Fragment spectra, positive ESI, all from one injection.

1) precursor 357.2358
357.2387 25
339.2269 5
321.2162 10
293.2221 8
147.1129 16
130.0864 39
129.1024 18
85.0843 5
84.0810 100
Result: Low-mass fragments fit 147.1129 C6H15N2O2+, 130.0864 C6H12NO2+, 129.1024 C6H13N2O+, 84.0810 C5H10N+. Possible markers: 84.0810 (lysine or pipecolate immonium). Tentative formulas, best first: C14H29N8O3+ 0.11. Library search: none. RT 200 s.

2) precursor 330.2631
295.2267 32 C18H31O3+ loss of H2O + NH3
278.2194 27
277.2162 95 C18H29O2+ loss of 2 H2O + NH3
173.1178 77 C9H17O3+ loss of C9H19NO
155.1068 36 C9H15O2+ loss of C9H21NO2
149.1328 42 C11H17+ loss of C7H19NO4
135.1169 76 C10H15+ loss of C8H21NO4
133.1013 29 C10H13+ loss of C8H23NO4
121.1013 94 C9H13+
109.1014 85 C8H13+
107.0857 40 C8H11+
95.0857 84 C7H11+
93.0700 62 C7H9+
83.0858 31 C6H11+
81.0702 100 C6H9+
79.0545 27 C6H7+
69.0703 32 C5H9+
67.0547 78 C5H7+
Result: C18H36NO4+; most likely C18H32O4 as [M+NH4]+. No structure assigned. This scan alone may not settle the call. (p = 0.81). RT 297 s.

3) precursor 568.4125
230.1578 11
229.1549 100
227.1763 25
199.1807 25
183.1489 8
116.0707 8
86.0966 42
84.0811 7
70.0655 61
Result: Low-mass fragments fit 116.0707 C5H10NO2+, 86.0966 C5H12N+, 84.0811 C5H10N+, 70.0655 C4H8N+. Possible markers: 86.0966 (leucine or isoleucine immonium), 70.0655 (proline immonium). Tentative formulas, best first: C34H54N3O4+ 0.09. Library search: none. RT 203 s.

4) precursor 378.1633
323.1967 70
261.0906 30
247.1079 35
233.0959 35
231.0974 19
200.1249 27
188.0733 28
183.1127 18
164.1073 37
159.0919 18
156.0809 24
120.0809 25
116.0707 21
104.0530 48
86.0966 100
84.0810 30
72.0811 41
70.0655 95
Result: Low-mass fragments fit 164.1073 C10H14NO+, 159.0919 C10H11N2+, 156.0809 C11H10N+, 116.0707 C5H10NO2+, 86.0966 C5H12N+, 84.0810 C5H10N+, 72.0811 C4H10N+, 70.0655 C4H8N+. Possible markers: 159.0919 (tryptophan immonium), 86.0966 (leucine or isoleucine immonium), 84.0810 (lysine or pipecolate immonium). Formula: undetermined. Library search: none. RT 104 s.

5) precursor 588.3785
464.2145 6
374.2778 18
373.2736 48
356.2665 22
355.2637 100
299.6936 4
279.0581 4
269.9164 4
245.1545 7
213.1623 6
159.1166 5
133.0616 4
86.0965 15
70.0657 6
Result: Low-mass fragments fit 86.0965 C5H12N+, 70.0657 C4H8N+. Possible markers: 86.0965 (leucine or isoleucine immonium). Formula: undetermined. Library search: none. RT 229 s.

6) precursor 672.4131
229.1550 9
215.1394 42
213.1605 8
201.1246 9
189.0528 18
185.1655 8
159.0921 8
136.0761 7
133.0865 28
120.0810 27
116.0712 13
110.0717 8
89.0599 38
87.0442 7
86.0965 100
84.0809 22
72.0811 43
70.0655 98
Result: Low-mass fragments fit 159.0921 C10H11N2+, 136.0761 C8H10NO+, 133.0865 C6H13O3+, 116.0712 C5H10NO2+, 89.0599 C4H9O2+, 87.0442 C4H7O2+, 86.0965 C5H12N+, 84.0809 C5H10N+, 72.0811 C4H10N+, 70.0655 C4H8N+. Possible markers: 133.0865 (polyethylene glycol unit), 89.0599 (polyethylene glycol unit), 86.0965 (leucine or isoleucine immonium). Formula: undetermined. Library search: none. RT 183 s.

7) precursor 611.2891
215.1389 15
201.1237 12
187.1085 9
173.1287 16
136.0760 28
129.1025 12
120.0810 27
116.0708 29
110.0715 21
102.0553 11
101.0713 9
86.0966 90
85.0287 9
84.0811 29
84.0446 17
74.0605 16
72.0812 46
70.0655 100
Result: Low-mass fragments fit 136.0760 C8H10NO+, 129.1025 C6H13N2O+, 116.0708 C5H10NO2+, 102.0553 C4H8NO2+, 101.0713 C4H9N2O+, 86.0966 C5H12N+, 85.0287 C4H5O2+, 84.0811 C5H10N+, 84.0446 C4H6NO+, 74.0605 C3H8NO+, 72.0812 C4H10N+, 70.0655 C4H8N+. Possible markers: 136.0760 (tyrosine immonium), 86.0966 (leucine or isoleucine immonium), 84.0811 (lysine or pipecolate immonium). Formula: undetermined. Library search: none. RT 130 s.

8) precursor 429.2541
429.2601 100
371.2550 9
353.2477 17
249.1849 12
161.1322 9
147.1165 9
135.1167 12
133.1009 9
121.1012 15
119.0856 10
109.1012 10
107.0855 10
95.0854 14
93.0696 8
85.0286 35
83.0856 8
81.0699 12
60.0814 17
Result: Low-mass fragments fit 161.1322 C12H17+, 147.1165 C11H15+, 135.1167 C10H15+, 133.1009 C10H13+, 121.1012 C9H13+, 119.0856 C9H11+, 109.1012 C8H13+, 107.0855 C8H11+, 95.0854 C7H11+, 93.0696 C7H9+, 85.0286 C4H5O2+, 83.0856 C6H11+, 81.0699 C6H9+, 60.0814 C3H10N+. Possible markers: 85.0286 (the acylcarnitine marker). Tentative formulas, best first: C28H33N2O2+ 0.40. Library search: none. RT 243 s.

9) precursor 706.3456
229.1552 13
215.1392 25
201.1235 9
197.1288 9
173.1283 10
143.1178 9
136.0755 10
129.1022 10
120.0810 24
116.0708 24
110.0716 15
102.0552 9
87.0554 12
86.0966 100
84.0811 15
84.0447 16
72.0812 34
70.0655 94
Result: Low-mass fragments fit 116.0708 C5H10NO2+, 102.0552 C4H8NO2+, 87.0554 C3H7N2O+, 86.0966 C5H12N+, 84.0811 C5H10N+, 84.0447 C4H6NO+, 72.0812 C4H10N+, 70.0655 C4H8N+. Possible markers: 86.0966 (leucine or isoleucine immonium), 84.0447 (glutamate or glutamine fragment), 70.0655 (proline immonium). Formula: undetermined. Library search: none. RT 137 s.

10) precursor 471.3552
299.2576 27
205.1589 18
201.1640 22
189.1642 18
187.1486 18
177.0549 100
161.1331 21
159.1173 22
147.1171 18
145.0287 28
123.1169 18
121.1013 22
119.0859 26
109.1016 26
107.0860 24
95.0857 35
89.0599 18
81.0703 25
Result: Low-mass fragments fit 161.1331 C12H17+, 159.1173 C12H15+, 147.1171 C11H15+, 123.1169 C9H15+, 121.1013 C9H13+, 119.0859 C9H11+, 109.1016 C8H13+, 107.0860 C8H11+, 95.0857 C7H11+, 89.0599 C4H9O2+, 81.0703 C6H9+. Possible markers: 89.0599 (polyethylene glycol unit). Formula: undetermined. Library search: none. RT 303 s.

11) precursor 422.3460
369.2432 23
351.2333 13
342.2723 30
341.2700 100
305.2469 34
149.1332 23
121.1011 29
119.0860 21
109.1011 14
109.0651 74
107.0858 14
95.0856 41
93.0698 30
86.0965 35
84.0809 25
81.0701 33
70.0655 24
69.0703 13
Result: Low-mass fragments fit 149.1332 C11H17+, 121.1011 C9H13+, 119.0860 C9H11+, 109.1011 C8H13+, 109.0651 C7H9O+, 107.0858 C8H11+, 95.0856 C7H11+, 93.0698 C7H9+, 86.0965 C5H12N+, 84.0809 C5H10N+, 81.0701 C6H9+, 70.0655 C4H8N+, 69.0703 C5H9+. Possible markers: 84.0809 (lysine or pipecolate immonium), 70.0655 (proline immonium). Tentative formulas, best first: C22H48NO6+ 0.20. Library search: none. RT 208 s.

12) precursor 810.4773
360.2296 9
261.1620 8
248.1476 15
247.1445 55 C14H19N2O2+
235.1086 10
233.1658 8 C14H21N2O+
220.1530 15
219.1495 73 C13H19N2O+
216.1427 43 C6H19N5NaO2+
215.1395 75 C10H19N2O3+
157.0982 8
137.0600 26 C8H9O2+
121.0846 13
120.0808 100
87.1001 11
86.0965 84 C5H12N+
72.0813 37 C4H10N+
70.0656 98 C4H8N+
Result: C40H65N7NaO9+; most likely C40H65N7O9 as [M+Na]+. No structure assigned. Likely class: Polypeptides. Another ion of the same compound would help confirm this. (p = 0.88). RT 201 s.

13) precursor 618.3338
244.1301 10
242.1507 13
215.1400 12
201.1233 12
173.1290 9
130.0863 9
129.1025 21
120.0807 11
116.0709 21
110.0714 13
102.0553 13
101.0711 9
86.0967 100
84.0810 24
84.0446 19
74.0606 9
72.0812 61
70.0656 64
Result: Low-mass fragments fit 129.1025 C6H13N2O+, 116.0709 C5H10NO2+, 110.0714 C5H8N3+, 102.0553 C4H8NO2+, 101.0711 C4H9N2O+, 86.0967 C5H12N+, 84.0810 C5H10N+, 84.0446 C4H6NO+, 74.0606 C3H8NO+, 72.0812 C4H10N+, 70.0656 C4H8N+. Possible markers: 86.0967 (leucine or isoleucine immonium), 84.0810 (lysine or pipecolate immonium), 84.0446 (glutamate or glutamine fragment). Formula: undetermined. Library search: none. RT 118 s.

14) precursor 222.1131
222.1125 100 C12H16NO3+ (precursor)
178.1228 43 C11H16NO+ loss of CO2
163.0391 18 C9H7O3+ loss of C3H9N
149.0234 17 C8H5O3+ loss of C4H11N
135.0441 10 C8H7O2+ loss of C4H9NO
123.1169 9 C9H15+ loss of C3HNO3
121.1016 12 C9H13+ loss of C3H3NO3
119.0494 41 C8H7O+ loss of C4H9NO2
109.1011 20 C8H13+ loss of C4H3NO3
107.0859 10 C8H11+ loss of C4H5NO3
95.0856 27 C7H11+ loss of C5H5NO3
91.0544 15 C7H7+ loss of C5H9NO3
90.9769 29
89.0598 24
81.0702 25 C6H9+ loss of C6H7NO3
73.0288 40 C3H5O2+ loss of C9H11NO
67.0547 11 C5H7+ loss of C7H9NO3
58.0657 41 C3H8N+ loss of C9H8O3
Result: Best ion formula, uncertain: C12H16NO3+. (p = 0.61). RT 275 s.

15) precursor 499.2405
229.1551 45 C11H21N2O3+
221.1289 15 C12H17N2O2+
217.1184 29 C9H17N2O4+
187.1079 10 C8H15N2O3+
173.0923 15 C7H13N2O3+
171.1131 8 C8H15N2O2+
143.1182 14 C7H15N2O+
132.1021 10 C6H14NO2+
129.1024 9 C6H13N2O+
120.0809 19
116.0707 14 C5H10NO2+
110.0715 19 C5H8N3+
102.0551 9 C4H8NO2+
86.0967 89 C5H12N+
84.0810 18 C5H10N+
84.0447 11 C4H6NO+
72.0812 26 C4H10N+
70.0655 100 C4H8N+
Result: Best ion formula, uncertain: C22H35N4O9+. Another ion of the same compound would help confirm this. (p = 0.76). RT 145 s.

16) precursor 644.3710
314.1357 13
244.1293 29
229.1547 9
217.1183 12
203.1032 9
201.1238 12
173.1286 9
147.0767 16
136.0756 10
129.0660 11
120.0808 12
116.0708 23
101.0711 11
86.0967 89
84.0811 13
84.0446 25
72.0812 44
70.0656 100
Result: Low-mass fragments fit 147.0767 C5H11N2O3+, 129.0660 C5H9N2O2+, 116.0708 C5H10NO2+, 101.0711 C4H9N2O+, 86.0967 C5H12N+, 84.0811 C5H10N+, 84.0446 C4H6NO+, 72.0812 C4H10N+, 70.0656 C4H8N+. Possible markers: 86.0967 (leucine or isoleucine immonium), 84.0446 (glutamate or glutamine fragment), 70.0656 (proline immonium). Formula: undetermined. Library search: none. RT 143 s.

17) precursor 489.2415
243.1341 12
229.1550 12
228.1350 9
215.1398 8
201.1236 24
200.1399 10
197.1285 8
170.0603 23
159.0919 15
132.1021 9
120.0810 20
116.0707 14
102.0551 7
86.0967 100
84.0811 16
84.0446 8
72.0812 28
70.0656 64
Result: Low-mass fragments fit 159.0919 C10H11N2+, 132.1021 C6H14NO2+, 116.0707 C5H10NO2+, 102.0551 C4H8NO2+, 86.0967 C5H12N+, 84.0811 C5H10N+, 84.0446 C4H6NO+, 72.0812 C4H10N+, 70.0656 C4H8N+. Possible markers: 159.0919 (tryptophan immonium), 86.0967 (leucine or isoleucine immonium), 84.0811 (lysine or pipecolate immonium). Tentative formulas, best first: C26H37N2O5S+ 0.27. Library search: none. RT 150 s.

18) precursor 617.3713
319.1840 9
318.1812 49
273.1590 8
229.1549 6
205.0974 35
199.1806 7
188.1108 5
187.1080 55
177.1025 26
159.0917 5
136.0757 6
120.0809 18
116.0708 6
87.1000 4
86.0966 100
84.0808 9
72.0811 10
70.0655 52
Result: Low-mass fragments fit 159.0917 C10H11N2+, 116.0708 C5H10NO2+, 86.0966 C5H12N+, 84.0808 C5H10N+, 72.0811 C4H10N+, 70.0655 C4H8N+. Possible markers: 86.0966 (leucine or isoleucine immonium), 70.0655 (proline immonium). Formula: undetermined. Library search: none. RT 182 s.

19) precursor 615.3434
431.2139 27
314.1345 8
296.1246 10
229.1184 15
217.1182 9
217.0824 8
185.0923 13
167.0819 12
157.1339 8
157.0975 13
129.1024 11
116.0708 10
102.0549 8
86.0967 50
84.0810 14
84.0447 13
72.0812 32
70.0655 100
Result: Low-mass fragments fit 167.0819 C8H11N2O2+, 157.1339 C8H17N2O+, 157.0975 C7H13N2O2+, 129.1024 C6H13N2O+, 116.0708 C5H10NO2+, 102.0549 C4H8NO2+, 86.0967 C5H12N+, 84.0810 C5H10N+, 84.0447 C4H6NO+, 72.0812 C4H10N+, 70.0655 C4H8N+. Possible markers: 86.0967 (leucine or isoleucine immonium), 70.0655 (proline immonium). Formula: undetermined. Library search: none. RT 128 s.

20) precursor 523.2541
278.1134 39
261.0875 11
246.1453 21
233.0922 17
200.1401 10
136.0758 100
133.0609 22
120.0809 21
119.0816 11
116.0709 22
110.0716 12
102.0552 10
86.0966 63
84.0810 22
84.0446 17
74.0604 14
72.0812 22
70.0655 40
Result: Low-mass fragments fit 136.0758 C8H10NO+, 119.0816 C4H11N2O2+, 116.0709 C5H10NO2+, 102.0552 C4H8NO2+, 86.0966 C5H12N+, 84.0810 C5H10N+, 84.0446 C4H6NO+, 74.0604 C3H8NO+, 72.0812 C4H10N+, 70.0655 C4H8N+. Possible markers: 136.0758 (tyrosine immonium), 86.0966 (leucine or isoleucine immonium), 84.0810 (lysine or pipecolate immonium). Formula: undetermined. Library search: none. RT 102 s.

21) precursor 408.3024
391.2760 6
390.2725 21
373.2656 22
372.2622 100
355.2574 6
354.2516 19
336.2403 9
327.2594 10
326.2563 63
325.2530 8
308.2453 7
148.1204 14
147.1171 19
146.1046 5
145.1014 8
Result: Low-mass fragments fit 147.1171 C11H15+, 145.1014 C11H13+. Formula: undetermined. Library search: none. RT 289 s.

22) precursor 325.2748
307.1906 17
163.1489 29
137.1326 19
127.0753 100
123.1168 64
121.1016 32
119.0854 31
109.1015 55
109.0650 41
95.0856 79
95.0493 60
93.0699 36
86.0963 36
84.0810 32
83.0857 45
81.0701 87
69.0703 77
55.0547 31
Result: Low-mass fragments fit 163.1489 C12H19+, 137.1326 C10H17+, 123.1168 C9H15+, 121.1016 C9H13+, 119.0854 C9H11+, 109.1015 C8H13+, 109.0650 C7H9O+, 95.0856 C7H11+, 95.0493 C6H7O+, 93.0699 C7H9+, 86.0963 C5H12N+, 84.0810 C5H10N+, 83.0857 C6H11+, 81.0701 C6H9+, 69.0703 C5H9+, 55.0547 C4H7+. Possible markers: 86.0963 (leucine or isoleucine immonium), 84.0810 (lysine or pipecolate immonium). Formula: undetermined. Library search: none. RT 198 s.

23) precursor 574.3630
302.1494 97
274.1187 6
246.1235 8 C13H16N3O2+
205.0973 12 C11H13N2O2+
188.0707 10 C11H10NO2+
187.0869 9 C11H11N2O+
159.0918 5 C10H11N2+
132.0809 5 C9H10N+
115.0502 6 C4H7N2O2+
86.0966 7 C5H12N+
70.0655 100 C4H8N+
Result: The ion is C27H52N5O6S+. Likely class: Carboxylic acids and derivatives. This scan alone may not settle the call. (p = 0.93). RT 182 s.

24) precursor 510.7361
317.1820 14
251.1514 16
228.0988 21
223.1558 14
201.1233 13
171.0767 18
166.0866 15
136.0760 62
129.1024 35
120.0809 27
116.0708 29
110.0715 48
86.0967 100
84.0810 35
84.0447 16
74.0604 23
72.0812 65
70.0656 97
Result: Low-mass fragments fit 171.0767 C7H11N2O3+, 136.0760 C8H10NO+, 129.1024 C6H13N2O+, 116.0708 C5H10NO2+, 110.0715 C5H8N3+, 86.0967 C5H12N+, 84.0810 C5H10N+, 84.0447 C4H6NO+, 74.0604 C3H8NO+, 72.0812 C4H10N+, 70.0656 C4H8N+. Possible markers: 136.0760 (tyrosine immonium), 110.0715 (histidine immonium), 86.0967 (leucine or isoleucine immonium). Formula: undetermined. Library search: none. RT 127 s.

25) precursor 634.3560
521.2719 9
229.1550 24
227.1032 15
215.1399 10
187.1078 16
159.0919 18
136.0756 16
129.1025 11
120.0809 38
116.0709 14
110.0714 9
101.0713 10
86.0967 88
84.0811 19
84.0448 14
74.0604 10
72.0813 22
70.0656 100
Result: Low-mass fragments fit 159.0919 C10H11N2+, 129.1025 C6H13N2O+, 116.0709 C5H10NO2+, 110.0714 C5H8N3+, 101.0713 C4H9N2O+, 86.0967 C5H12N+, 84.0811 C5H10N+, 84.0448 C4H6NO+, 74.0604 C3H8NO+, 72.0813 C4H10N+, 70.0656 C4H8N+. Possible markers: 159.0919 (tryptophan immonium), 86.0967 (leucine or isoleucine immonium), 84.0811 (lysine or pipecolate immonium). Formula: undetermined. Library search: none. RT 159 s.

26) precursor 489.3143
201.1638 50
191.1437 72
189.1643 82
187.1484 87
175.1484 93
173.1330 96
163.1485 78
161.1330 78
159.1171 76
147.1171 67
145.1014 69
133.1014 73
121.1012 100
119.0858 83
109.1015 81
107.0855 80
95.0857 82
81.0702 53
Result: Low-mass fragments fit 173.1330 C13H17+, 163.1485 C12H19+, 161.1330 C12H17+, 159.1171 C12H15+, 147.1171 C11H15+, 145.1014 C11H13+, 133.1014 C10H13+, 121.1012 C9H13+, 119.0858 C9H11+, 109.1015 C8H13+, 107.0855 C8H11+, 95.0857 C7H11+, 81.0702 C6H9+. Tentative formulas, best first: C28H45N2O3S+ 0.29; C36H41O+ 0.16. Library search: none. RT 269 s.

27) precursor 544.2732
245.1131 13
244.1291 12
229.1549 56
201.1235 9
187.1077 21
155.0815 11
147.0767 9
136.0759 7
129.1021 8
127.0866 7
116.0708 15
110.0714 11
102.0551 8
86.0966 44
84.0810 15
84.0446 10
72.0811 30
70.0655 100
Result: Low-mass fragments fit 147.0767 C5H11N2O3+, 136.0759 C8H10NO+, 116.0708 C5H10NO2+, 110.0714 C5H8N3+, 102.0551 C4H8NO2+, 86.0966 C5H12N+, 84.0810 C5H10N+, 84.0446 C4H6NO+, 72.0811 C4H10N+, 70.0655 C4H8N+. Possible markers: 86.0966 (leucine or isoleucine immonium), 70.0655 (proline immonium). Formula: undetermined. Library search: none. RT 106 s.

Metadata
Sample origin: Mus musculus
Instrument: Q Exactive
Material: feces
Method: C18 UHPLC, Q Exactive, positive mode
Strain: C57BL/6N
Study: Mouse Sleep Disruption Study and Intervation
